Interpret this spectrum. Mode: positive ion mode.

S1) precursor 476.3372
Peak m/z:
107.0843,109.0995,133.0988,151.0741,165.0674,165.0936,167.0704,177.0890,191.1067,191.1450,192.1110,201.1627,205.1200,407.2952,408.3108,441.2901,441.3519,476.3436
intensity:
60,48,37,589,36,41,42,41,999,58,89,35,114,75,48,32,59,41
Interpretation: C28H46NO5+; most likely C28H42O5 as [M+NH4]+. No structure assigned. Eluted at 7.0 min.
Peak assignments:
  408.3108: C24H42NO4+ (loss of C4H4O)
  191.1067: C12H15O2+
  167.0704: C9H11O3+
  151.0741: C9H11O2+
  107.0843: C8H11+

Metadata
Organism or sample type: Euphorbia hirta
Acquired on: Maxis II q-TOF
Preparation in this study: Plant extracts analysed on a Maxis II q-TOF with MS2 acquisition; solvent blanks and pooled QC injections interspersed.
Study: Various plant parts
Keywords: Euphorbia, LC-MS
Accession: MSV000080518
